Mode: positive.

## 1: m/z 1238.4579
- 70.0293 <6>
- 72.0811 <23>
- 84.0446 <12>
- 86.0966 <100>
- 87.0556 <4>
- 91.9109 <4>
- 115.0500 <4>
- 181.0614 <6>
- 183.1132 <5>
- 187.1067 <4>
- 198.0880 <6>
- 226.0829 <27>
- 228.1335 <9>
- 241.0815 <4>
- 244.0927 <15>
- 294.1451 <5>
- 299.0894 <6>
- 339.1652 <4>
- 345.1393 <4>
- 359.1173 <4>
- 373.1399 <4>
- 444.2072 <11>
By mass alone: 86.0966 C5H12N+, 84.0446 C4H6NO+, 72.0811 C4H10N+, 70.0293 C3H4NO+. Possible markers: 86.0966 (leucine or isoleucine immonium). RT = 2.4 min

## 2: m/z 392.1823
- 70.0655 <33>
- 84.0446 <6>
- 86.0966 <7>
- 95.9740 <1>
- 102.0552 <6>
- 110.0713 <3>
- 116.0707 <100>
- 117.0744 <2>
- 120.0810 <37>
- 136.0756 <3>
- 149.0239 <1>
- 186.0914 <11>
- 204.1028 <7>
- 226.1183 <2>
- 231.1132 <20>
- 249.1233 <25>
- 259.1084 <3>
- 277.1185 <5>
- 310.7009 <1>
[M+H]+ of C19H25N3O6; probably Glu-Phe-Pro, NC(CCC(=O)O)C(=O)NC(Cc1ccccc1)C(=O)N1CCCC1C(=O)O or a near isomer. Likely class: Carboxylic acids and derivatives. RT = 2.4 min.
Peaks:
- m/z 70.0655 C4H8N+
- m/z 84.0446 C4H6NO+
- m/z 86.0966 C5H12N+
- m/z 102.0552 C4H8NO2+
- m/z 116.0707 C5H10NO2+
- m/z 120.0810 C8H10N+
- m/z 186.0914 C12H12NO+
- m/z 204.1028 C12H14NO2+
- m/z 231.1132 C13H15N2O2+
- m/z 249.1233 C13H17N2O3+
- m/z 277.1185 C14H17N2O4+
Candidates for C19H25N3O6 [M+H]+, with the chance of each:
- 75% Glu-Phe-Pro, NC(CCC(=O)O)C(=O)NC(Cc1ccccc1)C(=O)N1CCCC1C(=O)O
- 25% other

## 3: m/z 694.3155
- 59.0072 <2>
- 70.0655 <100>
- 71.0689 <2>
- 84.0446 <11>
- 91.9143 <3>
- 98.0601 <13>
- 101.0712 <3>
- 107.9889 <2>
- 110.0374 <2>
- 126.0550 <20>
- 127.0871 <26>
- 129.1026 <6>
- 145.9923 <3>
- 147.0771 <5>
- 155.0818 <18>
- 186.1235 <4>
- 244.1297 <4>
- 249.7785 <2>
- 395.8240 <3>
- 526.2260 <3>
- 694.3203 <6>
By mass alone: 155.0818 C7H11N2O2+, 129.1026 C6H13N2O+, 127.0871 C6H11N2O+, 126.0550 C6H8NO2+, 98.0601 C5H8NO+, 84.0446 C4H6NO+, 70.0655 C4H8N+. Possible markers: 70.0655 (proline immonium). RT = 2.4 min

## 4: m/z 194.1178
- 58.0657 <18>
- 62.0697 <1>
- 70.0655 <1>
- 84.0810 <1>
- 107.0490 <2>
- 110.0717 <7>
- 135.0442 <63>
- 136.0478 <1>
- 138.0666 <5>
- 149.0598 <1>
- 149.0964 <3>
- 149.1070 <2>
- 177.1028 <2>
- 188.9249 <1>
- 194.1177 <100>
[M]+ of C11H16NO2; best candidate, uncertain: (4-carboxyphenyl)methyl-trimethylazanium, C[N+](C)(C)Cc1ccc(C(=O)O)cc1. RT = 2.4 min.
Peaks:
- m/z 58.0657 C3H8N+
- m/z 135.0442 C8H7O2+ (loss of C3H9N)
- m/z 149.0964 C10H13O+ (loss of CH3NO)
- m/z 194.1177 precursor
Candidates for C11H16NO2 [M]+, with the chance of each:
- 56% (4-carboxyphenyl)methyl-trimethylazanium, C[N+](C)(C)Cc1ccc(C(=O)O)cc1
- 6% (3-carboxyphenyl)methyl-trimethylazanium, C[N+](C)(C)Cc1cccc(C(=O)O)c1
- 38% other

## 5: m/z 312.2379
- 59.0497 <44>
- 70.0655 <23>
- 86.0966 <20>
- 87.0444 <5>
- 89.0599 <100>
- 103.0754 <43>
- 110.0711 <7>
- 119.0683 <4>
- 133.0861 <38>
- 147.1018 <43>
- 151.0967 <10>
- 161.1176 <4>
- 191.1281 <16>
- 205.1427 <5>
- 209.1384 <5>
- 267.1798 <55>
Tentative composition C14H34NO6+. This scan alone may not settle the call. RT = 2.4 min.
Peaks:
- m/z 59.0497 C3H7O+
- m/z 87.0444 C4H7O2+
- m/z 89.0599 C4H9O2+
- m/z 103.0754 C5H11O2+
- m/z 133.0861 C6H13O3+
- m/z 147.1018 C7H15O3+
- m/z 151.0967 C6H15O4+
- m/z 161.1176 C8H17O3+
- m/z 209.1384 C9H21O5+
- m/z 267.1798 C12H27O6+ (loss of C2H7N)

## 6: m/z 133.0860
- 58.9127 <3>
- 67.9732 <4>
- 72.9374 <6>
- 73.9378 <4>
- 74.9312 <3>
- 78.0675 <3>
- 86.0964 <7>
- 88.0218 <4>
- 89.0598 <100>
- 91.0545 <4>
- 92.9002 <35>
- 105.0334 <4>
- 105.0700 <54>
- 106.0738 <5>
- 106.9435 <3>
Tentatively Paraldehyde, CC1OC(C)OC(C)O1 or a related isomer (C6H12O3, [M+H]+). RT = 2.5 min.
Peaks:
- m/z 89.0598 C4H9O2+ (loss of C2H4O)
Candidates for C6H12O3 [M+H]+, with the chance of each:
- 32% Paraldehyde, CC1OC(C)OC(C)O1
- 19% 9-Crown-3, C1COCCOCCO1
- 49% other

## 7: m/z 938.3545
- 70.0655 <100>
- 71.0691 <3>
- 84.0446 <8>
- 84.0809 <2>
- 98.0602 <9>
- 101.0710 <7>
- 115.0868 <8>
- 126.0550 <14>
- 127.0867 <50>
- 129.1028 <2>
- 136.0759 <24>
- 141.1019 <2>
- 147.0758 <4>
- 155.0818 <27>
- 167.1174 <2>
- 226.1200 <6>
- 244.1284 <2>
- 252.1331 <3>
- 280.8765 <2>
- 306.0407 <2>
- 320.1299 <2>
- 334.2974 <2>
By mass alone: 155.0818 C7H11N2O2+, 136.0759 C8H10NO+, 127.0867 C6H11N2O+, 126.0550 C6H8NO2+, 115.0868 C5H11N2O+, 101.0710 C4H9N2O+, 98.0602 C5H8NO+, 84.0446 C4H6NO+, 70.0655 C4H8N+. Possible markers: 136.0759 (tyrosine immonium), 70.0655 (proline immonium). RT = 2.5 min

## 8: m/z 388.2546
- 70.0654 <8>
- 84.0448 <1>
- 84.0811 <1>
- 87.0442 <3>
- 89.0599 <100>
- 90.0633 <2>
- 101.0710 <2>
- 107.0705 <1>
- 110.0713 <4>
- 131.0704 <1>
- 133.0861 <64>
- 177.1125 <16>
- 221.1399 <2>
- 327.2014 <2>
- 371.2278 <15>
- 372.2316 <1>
[M+NH4]+ of C16H34O9, probably Octaethylene glycol, OCCOCCOCCOCCOCCOCCOCCOCCO. Likely class: Organooxygen compounds. RT = 2.5 min.
Peaks:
- m/z 89.0599 C4H9O2+ (piece *CCOCCO)
- m/z 133.0861 C6H13O3+ (piece *CCOCCOCCO)
- m/z 177.1125 C8H17O4+ (piece *CCOCCOCCOCCO)
- m/z 371.2278 C16H35O9+ (loss of NH3)
Candidates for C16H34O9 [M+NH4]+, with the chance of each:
- 89% Octaethylene glycol, OCCOCCOCCOCCOCCOCCOCCOCCO
- 11% other

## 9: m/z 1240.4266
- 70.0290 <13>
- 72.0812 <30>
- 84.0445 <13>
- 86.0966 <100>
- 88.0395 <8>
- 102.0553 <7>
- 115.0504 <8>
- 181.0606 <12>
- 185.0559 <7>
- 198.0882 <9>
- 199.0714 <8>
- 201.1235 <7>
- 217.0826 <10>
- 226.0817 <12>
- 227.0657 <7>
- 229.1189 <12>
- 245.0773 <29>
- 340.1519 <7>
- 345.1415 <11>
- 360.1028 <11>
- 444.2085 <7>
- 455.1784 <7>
By mass alone: 115.0504 C4H7N2O2+, 102.0553 C4H8NO2+, 88.0395 C3H6NO2+, 86.0966 C5H12N+, 84.0445 C4H6NO+, 72.0812 C4H10N+, 70.0290 C3H4NO+. Possible markers: 86.0966 (leucine or isoleucine immonium). RT = 2.5 min

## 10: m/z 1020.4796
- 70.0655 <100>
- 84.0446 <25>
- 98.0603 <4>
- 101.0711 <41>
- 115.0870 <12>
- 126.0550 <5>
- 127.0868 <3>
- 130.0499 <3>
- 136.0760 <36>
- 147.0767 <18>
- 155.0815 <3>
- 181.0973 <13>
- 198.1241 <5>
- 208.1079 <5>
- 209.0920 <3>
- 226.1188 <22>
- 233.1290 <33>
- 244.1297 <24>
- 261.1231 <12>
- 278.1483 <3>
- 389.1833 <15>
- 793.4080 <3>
Tentative composition C48H66N11O14+. RT = 2.5 min.
Peaks:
- m/z 70.0655 C4H8N+
- m/z 84.0446 C4H6NO+
- m/z 101.0711 C4H9N2O+
- m/z 115.0870 C5H11N2O+
- m/z 126.0550 C6H8NO2+
- m/z 136.0760 C8H10NO+
- m/z 147.0767 C5H11N2O3+
- m/z 181.0973 C9H13N2O2+
- m/z 198.1241 C9H16N3O2+
- m/z 208.1079 C10H14N3O2+
- m/z 226.1188 C10H16N3O3+
- m/z 233.1290 C13H17N2O2+
- m/z 244.1297 C10H18N3O4+
- m/z 261.1231 C14H17N2O3+

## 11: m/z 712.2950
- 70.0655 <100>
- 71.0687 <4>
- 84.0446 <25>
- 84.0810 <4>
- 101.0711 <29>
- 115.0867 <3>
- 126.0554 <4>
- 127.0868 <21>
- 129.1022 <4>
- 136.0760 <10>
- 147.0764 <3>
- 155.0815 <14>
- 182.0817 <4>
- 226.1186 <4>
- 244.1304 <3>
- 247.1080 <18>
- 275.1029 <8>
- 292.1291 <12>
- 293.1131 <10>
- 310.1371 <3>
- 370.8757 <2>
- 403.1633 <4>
Tentative composition C39H40F2N5O6+. RT = 2.5 min.
Peaks:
- m/z 70.0655 C4H8N+
- m/z 84.0446 C4H6NO+
- m/z 101.0711 C4H9N2O+
- m/z 127.0868 C6H11N2O+
- m/z 129.1022 C6H13N2O+
- m/z 155.0815 C7H11N2O2+
- m/z 226.1186 C10H16N3O3+
- m/z 247.1080 C13H15N2O3+
- m/z 275.1029 C14H15N2O4+
- m/z 292.1291 C14H18N3O4+
- m/z 403.1633 C25H21F2N2O+

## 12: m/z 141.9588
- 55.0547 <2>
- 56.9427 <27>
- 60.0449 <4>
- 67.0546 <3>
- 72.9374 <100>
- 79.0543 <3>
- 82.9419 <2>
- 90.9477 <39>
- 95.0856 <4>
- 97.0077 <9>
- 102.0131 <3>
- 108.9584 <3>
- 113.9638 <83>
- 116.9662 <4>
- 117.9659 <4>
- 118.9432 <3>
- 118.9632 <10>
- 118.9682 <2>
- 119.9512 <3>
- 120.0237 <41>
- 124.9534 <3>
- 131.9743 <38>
Likely inorganic or metal-containing ion. RT = 2.6 min

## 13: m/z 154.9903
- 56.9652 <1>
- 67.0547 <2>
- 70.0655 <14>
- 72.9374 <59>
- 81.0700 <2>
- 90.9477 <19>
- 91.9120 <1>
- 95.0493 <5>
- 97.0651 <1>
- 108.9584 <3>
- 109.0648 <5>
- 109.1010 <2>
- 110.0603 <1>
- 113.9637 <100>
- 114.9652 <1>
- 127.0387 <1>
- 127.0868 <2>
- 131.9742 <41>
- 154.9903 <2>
Likely inorganic or metal-containing ion. RT = 2.6 min

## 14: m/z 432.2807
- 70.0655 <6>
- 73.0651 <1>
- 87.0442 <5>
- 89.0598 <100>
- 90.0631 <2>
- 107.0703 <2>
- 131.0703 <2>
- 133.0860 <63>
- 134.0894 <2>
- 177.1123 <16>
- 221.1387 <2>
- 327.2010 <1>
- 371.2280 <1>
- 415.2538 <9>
[M+NH4]+ of C18H38O10, probably Nonaethylene glycol, OCCOCCOCCOCCOCCOCCOCCOCCOCCO. RT = 2.6 min.
Peaks:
- m/z 87.0442 C4H7O2+
- m/z 89.0598 C4H9O2+ (piece *CCOCCO)
- m/z 133.0860 C6H13O3+ (piece *CCOCCOCCO)
- m/z 177.1123 C8H17O4+ (piece *CCOCCOCCOCCO)
- m/z 415.2538 C18H39O10+ (loss of NH3)
Candidates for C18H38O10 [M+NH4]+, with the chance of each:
- 88% Nonaethylene glycol, OCCOCCOCCOCCOCCOCCOCCOCCOCCO
- 12% other

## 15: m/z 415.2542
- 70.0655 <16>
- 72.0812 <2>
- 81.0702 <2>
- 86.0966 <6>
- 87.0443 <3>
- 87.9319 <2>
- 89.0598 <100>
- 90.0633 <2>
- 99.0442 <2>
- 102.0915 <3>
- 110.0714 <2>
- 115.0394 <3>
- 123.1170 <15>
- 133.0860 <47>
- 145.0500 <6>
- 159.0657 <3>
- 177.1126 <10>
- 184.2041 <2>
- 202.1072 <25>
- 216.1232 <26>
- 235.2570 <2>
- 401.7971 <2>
By mass alone: 145.0500 C6H9O4+, 133.0860 C6H13O3+, 123.1170 C9H15+, 89.0598 C4H9O2+, 86.0966 C5H12N+, 70.0655 C4H8N+. Possible markers: 133.0860 (polyethylene glycol unit), 89.0598 (polyethylene glycol unit), 70.0655 (proline immonium). RT = 2.6 min

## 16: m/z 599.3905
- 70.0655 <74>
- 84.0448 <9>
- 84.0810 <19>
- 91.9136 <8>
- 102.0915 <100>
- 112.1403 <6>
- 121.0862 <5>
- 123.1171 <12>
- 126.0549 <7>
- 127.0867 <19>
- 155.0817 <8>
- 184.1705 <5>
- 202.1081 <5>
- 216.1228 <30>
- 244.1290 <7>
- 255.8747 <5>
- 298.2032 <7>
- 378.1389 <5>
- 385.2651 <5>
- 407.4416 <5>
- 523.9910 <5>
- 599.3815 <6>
By mass alone: 155.0817 C7H11N2O2+, 127.0867 C6H11N2O+, 126.0549 C6H8NO2+, 123.1171 C9H15+, 102.0915 C5H12NO+, 84.0810 C5H10N+, 84.0448 C4H6NO+, 70.0655 C4H8N+. Possible markers: 84.0810 (lysine or pipecolate immonium), 70.0655 (proline immonium). Tentative formulas, best first: C31H55N2O9+ (score 0.27, explains 70%). RT = 2.7 min

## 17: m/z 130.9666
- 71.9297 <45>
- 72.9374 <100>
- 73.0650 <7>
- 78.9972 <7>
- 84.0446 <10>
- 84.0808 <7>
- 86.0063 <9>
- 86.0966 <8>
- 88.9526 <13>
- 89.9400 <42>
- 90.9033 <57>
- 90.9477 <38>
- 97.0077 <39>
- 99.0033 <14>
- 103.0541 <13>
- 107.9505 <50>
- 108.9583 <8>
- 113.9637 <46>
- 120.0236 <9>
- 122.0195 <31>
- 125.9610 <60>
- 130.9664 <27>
Likely iron adduct ion: FeC2H5NO2+. RT = 2.7 min

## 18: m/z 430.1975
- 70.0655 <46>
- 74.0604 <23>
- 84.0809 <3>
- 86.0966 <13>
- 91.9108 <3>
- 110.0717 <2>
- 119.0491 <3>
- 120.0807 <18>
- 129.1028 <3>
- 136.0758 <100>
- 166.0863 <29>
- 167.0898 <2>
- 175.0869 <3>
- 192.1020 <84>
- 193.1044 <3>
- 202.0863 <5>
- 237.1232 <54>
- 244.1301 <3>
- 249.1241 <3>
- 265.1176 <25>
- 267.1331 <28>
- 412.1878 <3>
[M+H]+ of C22H27N3O6; probably Tyr-Thr-Phe, CC(O)C(NC(=O)C(N)Cc1ccc(O)cc1)C(=O)NC(Cc1ccccc1)C(=O)O or a near isomer. RT = 2.7 min.
Peaks:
- m/z 70.0655 C4H8N+
- m/z 74.0604 C3H8NO+
- m/z 86.0966 C5H12N+
- m/z 120.0807 C8H10N+
- m/z 136.0758 C8H10NO+
- m/z 166.0863 C9H12NO2+
- m/z 192.1020 C11H14NO2+
- m/z 202.0863 C12H12NO2+
- m/z 237.1232 C12H17N2O3+
- m/z 265.1176 C13H17N2O4+
Candidates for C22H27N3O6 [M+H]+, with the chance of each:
- 75% Tyr-Thr-Phe, CC(O)C(NC(=O)C(N)Cc1ccc(O)cc1)C(=O)NC(Cc1ccccc1)C(=O)O
- 25% other

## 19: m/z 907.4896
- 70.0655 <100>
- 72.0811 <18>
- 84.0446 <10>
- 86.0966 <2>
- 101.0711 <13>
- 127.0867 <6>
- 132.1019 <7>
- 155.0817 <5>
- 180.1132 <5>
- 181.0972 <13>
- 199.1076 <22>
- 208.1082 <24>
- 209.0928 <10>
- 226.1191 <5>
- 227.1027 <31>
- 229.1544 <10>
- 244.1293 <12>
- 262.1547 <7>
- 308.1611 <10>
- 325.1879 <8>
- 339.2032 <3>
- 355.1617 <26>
Tentative composition C41H67N10O13+. RT = 2.7 min.
Peaks:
- m/z 70.0655 C4H8N+
- m/z 72.0811 C4H10N+
- m/z 84.0446 C4H6NO+
- m/z 101.0711 C4H9N2O+
- m/z 127.0867 C6H11N2O+
- m/z 132.1019 C6H14NO2+
- m/z 155.0817 C7H11N2O2+
- m/z 180.1132 C9H14N3O+
- m/z 181.0972 C9H13N2O2+
- m/z 199.1076 C9H15N2O3+
- m/z 208.1082 C10H14N3O2+
- m/z 209.0928 C10H13N2O3+
- m/z 226.1191 C10H16N3O3+
- m/z 227.1027 C10H15N2O4+
- m/z 229.1544 C11H21N2O3+
- m/z 244.1293 C10H18N3O4+
- m/z 262.1547 C14H20N3O2+

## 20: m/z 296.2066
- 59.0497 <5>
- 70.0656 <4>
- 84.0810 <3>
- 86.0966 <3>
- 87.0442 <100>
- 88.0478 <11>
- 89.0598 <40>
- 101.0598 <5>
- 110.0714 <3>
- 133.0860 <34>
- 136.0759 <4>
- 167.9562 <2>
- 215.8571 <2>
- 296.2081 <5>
Tentative composition C13H30NO6+. This scan alone may not settle the call. RT = 2.8 min.
Peaks:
- m/z 59.0497 C3H7O+
- m/z 87.0442 C4H7O2+
- m/z 89.0598 C4H9O2+
- m/z 101.0598 C5H9O2+
- m/z 133.0860 C6H13O3+
- m/z 296.2081 precursor

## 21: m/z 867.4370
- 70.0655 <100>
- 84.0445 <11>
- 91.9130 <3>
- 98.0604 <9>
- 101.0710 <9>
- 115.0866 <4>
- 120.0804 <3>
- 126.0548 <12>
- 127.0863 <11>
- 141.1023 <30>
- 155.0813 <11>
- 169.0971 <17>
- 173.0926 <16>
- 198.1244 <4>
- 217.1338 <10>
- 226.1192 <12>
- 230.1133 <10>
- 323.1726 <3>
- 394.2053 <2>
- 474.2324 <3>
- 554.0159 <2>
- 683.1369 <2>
Tentative composition C41H59N10O11+. RT = 2.8 min.
Peaks:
- m/z 70.0655 C4H8N+
- m/z 84.0445 C4H6NO+
- m/z 98.0604 C5H8NO+
- m/z 101.0710 C4H9N2O+
- m/z 115.0866 C5H11N2O+
- m/z 126.0548 C6H8NO2+
- m/z 127.0863 C6H11N2O+
- m/z 141.1023 C7H13N2O+
- m/z 155.0813 C7H11N2O2+
- m/z 169.0971 C8H13N2O2+
- m/z 173.0926 C7H13N2O3+
- m/z 217.1338 C13H17N2O+
- m/z 226.1192 C10H16N3O3+
- m/z 230.1133 C9H16N3O4+

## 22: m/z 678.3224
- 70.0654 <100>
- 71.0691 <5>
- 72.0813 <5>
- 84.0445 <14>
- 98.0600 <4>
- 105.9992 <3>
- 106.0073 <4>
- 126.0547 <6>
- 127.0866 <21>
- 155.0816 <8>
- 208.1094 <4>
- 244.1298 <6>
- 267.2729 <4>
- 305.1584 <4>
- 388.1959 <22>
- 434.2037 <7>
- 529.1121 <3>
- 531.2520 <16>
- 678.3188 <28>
Likely formula C32H45N7O8 ([M+Na]+, ion C32H45N7NaO8+). RT = 2.8 min.
Peaks:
- m/z 70.0654 C4H8N+
- m/z 72.0813 C4H10N+
- m/z 84.0445 C4H6NO+
- m/z 98.0600 C5H8NO+
- m/z 126.0547 C6H8NO2+
- m/z 127.0866 C6H11N2O+
- m/z 155.0816 C7H11N2O2+
- m/z 208.1094 C13H15NNa+
- m/z 434.2037 C20H28N5O6+
- m/z 678.3188 precursor

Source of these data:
Species: Homo sapiens
MS platform: Q Exactive
Study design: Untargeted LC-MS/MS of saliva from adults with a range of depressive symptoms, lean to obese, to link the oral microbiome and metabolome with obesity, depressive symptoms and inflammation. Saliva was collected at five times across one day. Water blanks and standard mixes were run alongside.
Run details: material: saliva; time: 19:00 h; extract: 80% methanol
Title: SEED - Saliva Dataset
